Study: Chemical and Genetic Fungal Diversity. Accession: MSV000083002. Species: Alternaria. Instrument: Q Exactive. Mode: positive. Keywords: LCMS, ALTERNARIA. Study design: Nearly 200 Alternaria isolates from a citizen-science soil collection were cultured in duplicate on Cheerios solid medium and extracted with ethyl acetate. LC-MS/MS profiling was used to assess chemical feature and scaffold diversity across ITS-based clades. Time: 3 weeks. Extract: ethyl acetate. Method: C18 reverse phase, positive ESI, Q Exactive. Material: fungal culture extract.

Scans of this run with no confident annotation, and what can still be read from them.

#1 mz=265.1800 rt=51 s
55.0545,24 57.0700,22 67.0542,40(C5H7+) 69.0698,41(C5H9+) 79.0541,27 81.0697,75(C6H9+) 83.0854,38 93.0695,21 95.0490,26 95.0854,71(C7H11+) 97.0282,25 97.1009,34 99.0439,999(C5H7O2+) 100.0471,28 105.0695,30 107.0853,41(C8H11+) 109.1008,43(C8H13+) 121.1009,28 123.1163,22 133.1010,21 135.1161,27 139.0387,33 147.1163,42(C11H15+) 148.1197,34 149.1327,25 151.0748,25 152.0786,27 168.0785,24 203.1061,27 219.0653,31 225.0733,28 246.1572,29 246.2291,23 247.1684,35 247.2414,35 265.1793,105(C16H25O3+ (precursor))
Assignment: Best ion formula, uncertain: C16H25O3+. (p = 0.78)

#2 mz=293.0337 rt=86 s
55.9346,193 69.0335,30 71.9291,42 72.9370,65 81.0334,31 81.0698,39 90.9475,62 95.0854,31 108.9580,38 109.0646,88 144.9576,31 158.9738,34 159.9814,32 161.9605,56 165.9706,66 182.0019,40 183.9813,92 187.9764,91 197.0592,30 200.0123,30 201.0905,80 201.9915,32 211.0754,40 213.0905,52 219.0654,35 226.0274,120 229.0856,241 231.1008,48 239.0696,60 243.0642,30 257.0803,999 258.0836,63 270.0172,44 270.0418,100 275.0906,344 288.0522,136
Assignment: Likely calcium adduct ion: CaC9H16NO5Cl+. (p = 0.57)

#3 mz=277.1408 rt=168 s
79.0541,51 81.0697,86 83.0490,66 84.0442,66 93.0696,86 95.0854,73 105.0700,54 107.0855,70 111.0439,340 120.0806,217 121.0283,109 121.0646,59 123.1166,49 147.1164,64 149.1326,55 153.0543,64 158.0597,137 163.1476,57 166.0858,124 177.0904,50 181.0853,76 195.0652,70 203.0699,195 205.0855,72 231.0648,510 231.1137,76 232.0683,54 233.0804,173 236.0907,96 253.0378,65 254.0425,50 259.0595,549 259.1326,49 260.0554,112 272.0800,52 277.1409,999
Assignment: Low-mass fragments fit 163.1476 C12H19+, 153.0543 C8H9O3+, 149.1326 C11H17+, 147.1164 C11H15+, 123.1166 C9H15+, 121.0646 C8H9O+, 120.0806 C8H10N+, 111.0439 C6H7O2+, 107.0855 C8H11+, 105.0700 C8H9+, 95.0854 C7H11+, 93.0696 C7H9+, 84.0442 C4H6NO+, 83.0490 C5H7O+, 81.0697 C6H9+, 79.0541 C6H7+. Possible markers: 120.0806 (phenylalanine immonium).

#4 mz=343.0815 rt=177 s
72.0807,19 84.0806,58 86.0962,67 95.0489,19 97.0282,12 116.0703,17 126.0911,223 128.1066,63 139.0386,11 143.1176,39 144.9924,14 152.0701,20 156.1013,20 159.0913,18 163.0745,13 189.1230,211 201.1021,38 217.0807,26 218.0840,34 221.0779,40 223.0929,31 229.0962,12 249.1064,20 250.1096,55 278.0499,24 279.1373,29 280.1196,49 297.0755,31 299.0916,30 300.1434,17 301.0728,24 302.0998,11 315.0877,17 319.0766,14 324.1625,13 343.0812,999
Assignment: Neutral losses: CO2 to 299.0916, CH2O2 to 297.0755. Low-mass fragments fit 159.0913 C10H11N2+, 156.1013 C8H14NO2+, 152.0701 C8H10NO2+, 143.1176 C7H15N2O+, 139.0386 C7H7O3+, 128.1066 C7H14NO+, 126.0911 C7H12NO+, 116.0703 C5H10NO2+, 97.0282 C5H5O2+, 95.0489 C6H7O+, 86.0962 C5H12N+, 84.0806 C5H10N+, 72.0807 C4H10N+. Possible markers: 86.0962 (leucine or isoleucine immonium), 84.0806 (lysine or pipecolate immonium).

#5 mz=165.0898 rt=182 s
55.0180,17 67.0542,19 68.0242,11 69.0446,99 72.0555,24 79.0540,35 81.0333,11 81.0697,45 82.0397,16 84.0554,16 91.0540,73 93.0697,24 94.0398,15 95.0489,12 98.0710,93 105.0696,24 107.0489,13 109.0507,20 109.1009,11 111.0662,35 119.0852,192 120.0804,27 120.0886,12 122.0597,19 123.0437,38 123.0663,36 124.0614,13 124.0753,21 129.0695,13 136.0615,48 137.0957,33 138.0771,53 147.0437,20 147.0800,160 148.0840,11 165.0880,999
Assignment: Neutral losses: H2O to 147.0800, CO to 137.0957, C3H6 to 123.0437, CH2O2 to 119.0852. Low-mass fragments fit 138.0771 C5H8N5+, 137.0957 C9H13O+, 136.0615 C5H6N5+, 124.0753 C7H10NO+, 123.0663 C5H7N4+, 123.0437 C7H7O2+, 122.0597 C7H8NO+, 120.0804 C8H10N+, 119.0852 C9H11+, 111.0662 C4H7N4+, 109.1009 C8H13+, 109.0507 C4H5N4+, 107.0489 C7H7O+, 105.0696 C8H9+, 98.0710 C4H8N3+, 95.0489 C6H7O+, 94.0398 C4H4N3+, 93.0697 C7H9+, 91.0540 C7H7+, 84.0554 C3H6N3+, 82.0397 C3H4N3+, 81.0697 C6H9+, 81.0333 C5H5O+, 79.0540 C6H7+, 72.0555 C2H6N3+, 68.0242 C2H2N3+, 67.0542 C5H7+, 55.0180 C3H3O+. Possible markers: 136.0615 (protonated adenine), 91.0540 (benzyl or tropylium).

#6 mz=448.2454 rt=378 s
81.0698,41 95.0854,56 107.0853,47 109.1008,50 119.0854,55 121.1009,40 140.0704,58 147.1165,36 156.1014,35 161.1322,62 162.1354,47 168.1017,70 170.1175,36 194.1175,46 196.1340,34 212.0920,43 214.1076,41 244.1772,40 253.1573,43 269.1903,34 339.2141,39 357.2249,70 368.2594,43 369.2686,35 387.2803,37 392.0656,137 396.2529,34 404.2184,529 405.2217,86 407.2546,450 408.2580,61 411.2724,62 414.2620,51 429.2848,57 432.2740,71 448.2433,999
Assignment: Low-mass fragments fit 170.1175 C9H16NO2+, 161.1322 C12H17+, 156.1014 C8H14NO2+, 147.1165 C11H15+, 140.0704 C7H10NO2+, 121.1009 C9H13+, 119.0854 C9H11+, 109.1008 C8H13+, 107.0853 C8H11+, 95.0854 C7H11+, 81.0698 C6H9+.

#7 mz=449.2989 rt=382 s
69.0697,140(C5H9+) 81.0697,120(C6H9+) 86.0963,213(C5H12N+) 95.0854,217(C7H11+) 107.0853,117(C8H11+) 109.1010,161(C8H13+) 119.0854,208(C9H11+) 121.1010,132(C9H13+) 147.1165,146(C11H15+) 156.1017,397(C8H14NO2+) 159.1161,111(C12H15+) 168.1016,427(C9H14NO2+) 177.0877,103 201.1629,121(C15H21+) 203.1790,353(C15H23+) 213.1636,133(C16H21+) 235.0962,110(C13H15O4+) 241.1587,111(C17H21O+) 276.1594,347(C16H22NO3+) 314.2096,151(C20H28NO2+) 349.2533,129 358.2729,468(C23H36NO2+) 368.2574,585(C24H34NO2+) 370.2738,164(C24H36NO2+) 378.2421,146(C25H32NO2+) 386.2683,298(C24H36NO3+) 393.0683,195 396.2517,489(C25H34NO3+) 397.2560,114 406.2315,161 407.2528,190(C22H35N2O5+) 408.2584,141 414.2628,676(C25H36NO4+) 415.2650,126 432.2734,999(C25H38NO5+) 433.2750,178
Assignment: Best ion formula, uncertain: C25H41N2O5+. (p = 0.71)

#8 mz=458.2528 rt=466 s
57.0701,16 69.0699,54(C5H9+) 81.0698,28 83.0854,22 85.0647,23 93.0699,16 95.0853,21 105.0697,49(C8H9+) 107.0853,17 109.1009,17 119.0852,26 121.1008,19 125.1322,17 147.1165,137(C11H15+) 165.0909,17 170.1173,19 175.1115,32 180.1011,18 182.1173,42(C10H16NO2+) 194.0444,35 196.0960,16 196.1334,20 208.0965,108(C11H14NO3+) 214.1069,109(C10H16NO4+) 224.1278,41(C12H18NO3+) 232.0962,23 243.1378,18 250.1069,999(C13H16NO4+) 251.1102,78 261.1479,195(C16H21O3+) 262.1516,20 315.2319,20 394.2735,33 412.2843,52 413.2871,18 418.2338,21
Assignment: Best ion formula, uncertain: C26H36NO6+. (p = 0.63)

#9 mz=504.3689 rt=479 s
57.0701,50(C4H9+) 69.0699,186(C5H9+) 71.0854,14 74.0963,42 81.0698,35 83.0853,67(C6H11+) 93.0699,30 95.0854,53(C7H11+) 97.1009,15 107.0854,33 109.1010,29 121.1008,25 123.1163,22 125.1323,74(C9H17+) 127.0752,18 131.0854,14 133.1010,21 135.1167,28 145.1012,23 147.1164,30 149.1322,203(C11H17+) 163.1477,38 173.0954,28 191.1064,130(C12H15O2+) 192.1098,13 199.1478,25 219.2102,73(C16H27+) 227.1427,26 231.1376,28 245.1530,60(C16H21O2+) 315.2310,999(C21H31O2+) 316.2345,141 320.2203,18 333.2416,226(C21H33O3+) 334.2447,26 487.1939,13
Assignment: Ion C30H50NO5+, likely [M+NH4]+ of C30H46O5; structure open. (p = 0.89)

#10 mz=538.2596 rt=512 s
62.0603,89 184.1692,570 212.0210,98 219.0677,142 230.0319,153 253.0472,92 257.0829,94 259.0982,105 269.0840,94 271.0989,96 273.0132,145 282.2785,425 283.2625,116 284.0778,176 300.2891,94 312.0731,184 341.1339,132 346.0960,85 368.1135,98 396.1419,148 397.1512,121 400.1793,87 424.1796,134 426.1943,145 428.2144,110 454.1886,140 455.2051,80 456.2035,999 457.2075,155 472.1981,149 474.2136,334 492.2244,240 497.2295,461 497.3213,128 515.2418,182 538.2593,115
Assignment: Low-mass fragments fit 62.0603 C2H8NO+.

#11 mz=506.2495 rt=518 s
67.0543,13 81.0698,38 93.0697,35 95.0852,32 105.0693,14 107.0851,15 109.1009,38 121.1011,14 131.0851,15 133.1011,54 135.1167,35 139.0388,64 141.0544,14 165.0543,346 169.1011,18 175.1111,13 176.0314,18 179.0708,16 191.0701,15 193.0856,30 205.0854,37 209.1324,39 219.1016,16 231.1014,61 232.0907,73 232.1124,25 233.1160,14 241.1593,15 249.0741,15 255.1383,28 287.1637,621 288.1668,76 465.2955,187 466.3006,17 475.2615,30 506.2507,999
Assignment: Low-mass fragments fit 139.0388 C7H7O3+, 135.1167 C10H15+, 133.1011 C10H13+, 109.1009 C8H13+, 95.0852 C7H11+, 93.0697 C7H9+, 81.0698 C6H9+.

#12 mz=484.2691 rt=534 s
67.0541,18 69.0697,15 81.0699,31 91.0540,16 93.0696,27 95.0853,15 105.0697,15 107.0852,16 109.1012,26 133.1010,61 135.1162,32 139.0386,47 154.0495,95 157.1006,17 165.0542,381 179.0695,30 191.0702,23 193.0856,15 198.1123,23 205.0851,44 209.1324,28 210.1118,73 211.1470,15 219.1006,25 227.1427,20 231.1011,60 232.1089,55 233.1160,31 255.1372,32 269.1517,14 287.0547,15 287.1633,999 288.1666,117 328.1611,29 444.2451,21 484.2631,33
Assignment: Candidate ion formulas, none certain: C28H38NO6+ 0.63. If C28H38NO6+: main product ions: 287.1633 C18H23O3+, 231.1011 C14H15O3+, 210.1118 C11H16NO3+, 205.0851 C12H13O3+, 165.0542 C9H9O3+, 154.0495 C7H8NO3+, 139.0386 C7H7O3+, 133.1010 C10H13+.

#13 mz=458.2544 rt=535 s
57.0700,17 69.0698,37 81.0697,31 93.0695,15 95.0855,24 105.0696,63(C8H9+) 107.0853,20 109.1009,17 119.0852,30 135.1162,15 147.1165,133(C11H15+) 157.1012,15 161.1322,24 165.1269,25 175.1112,40 180.1013,15 183.1741,43(C12H23O+) 194.0444,32 200.0916,18 208.0961,102(C11H14NO3+) 214.1069,61(C10H16NO4+) 224.1279,39 232.0965,28 237.1113,15 243.1373,20 250.1068,999(C13H16NO4+) 251.1099,93 261.1478,192(C16H21O3+) 262.1512,21 345.1608,33 377.3179,50 401.2228,69 402.2261,23 417.1605,16 440.2782,16 458.2543,41(C26H36NO6+ (precursor))
Assignment: Best ion formula, uncertain: C26H36NO6+. (p = 0.63)

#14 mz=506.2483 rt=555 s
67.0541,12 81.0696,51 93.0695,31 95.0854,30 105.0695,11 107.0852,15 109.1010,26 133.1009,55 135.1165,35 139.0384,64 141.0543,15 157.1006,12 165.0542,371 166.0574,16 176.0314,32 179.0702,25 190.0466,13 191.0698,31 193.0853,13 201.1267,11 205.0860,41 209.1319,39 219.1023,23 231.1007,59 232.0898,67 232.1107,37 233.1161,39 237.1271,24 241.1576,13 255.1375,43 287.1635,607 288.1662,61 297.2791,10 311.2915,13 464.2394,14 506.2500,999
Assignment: Low-mass fragments fit 139.0384 C7H7O3+, 135.1165 C10H15+, 133.1009 C10H13+, 95.0854 C7H11+, 93.0695 C7H9+, 81.0696 C6H9+. Candidate ion formulas, none certain: C25H36N3O8+ 0.40.

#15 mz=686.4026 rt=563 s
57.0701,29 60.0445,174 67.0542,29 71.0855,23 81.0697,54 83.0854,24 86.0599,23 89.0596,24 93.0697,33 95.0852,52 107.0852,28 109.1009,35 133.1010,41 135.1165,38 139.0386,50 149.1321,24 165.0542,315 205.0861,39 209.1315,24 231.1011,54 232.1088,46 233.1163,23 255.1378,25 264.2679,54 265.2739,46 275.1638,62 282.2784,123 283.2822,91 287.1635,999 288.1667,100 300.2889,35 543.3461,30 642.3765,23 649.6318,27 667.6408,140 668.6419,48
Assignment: Low-mass fragments fit 139.0386 C7H7O3+, 95.0852 C7H11+, 81.0697 C6H9+, 60.0445 C2H6NO+. Candidate ion formulas, none certain: C42H56NO7+ 0.14.

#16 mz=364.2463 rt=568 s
57.0701,85(C4H9+) 69.0699,81(C5H9+) 81.0697,183(C6H9+) 83.0856,62(C6H11+) 85.0646,95(C5H9O+) 93.0698,111(C7H9+) 95.0853,188(C7H11+) 97.0648,58(C6H9O+) 107.0853,201(C8H11+) 109.1011,105(C8H13+) 119.0855,60(C9H11+) 121.1005,91(C9H13+) 123.0442,71(C7H7O2+) 123.1166,92(C9H15+) 133.1010,105(C10H13+) 135.1166,181(C10H15+) 147.1170,72(C11H15+) 149.1323,84(C11H17+) 156.1017,971(C8H14NO2+) 157.1050,51 163.1477,438(C12H19+) 168.1015,175(C9H14NO2+) 173.1333,63 181.1590,54(C12H21O+) 189.1645,55 198.1122,612(C10H16NO3+) 200.0914,999(C9H14NO4+) 201.0954,69 209.1539,52(C13H21O2+) 212.1282,163(C11H18NO3+) 224.1286,51(C12H18NO3+) 319.1530,234 328.2258,188(C21H30NO2+) 329.2127,59 346.2388,80 364.2487,802(C21H34NO4+ (precursor))
Assignment: Ion C21H34NO4+, likely [M+H]+ of C21H33NO4; structure open. (p = 0.86)
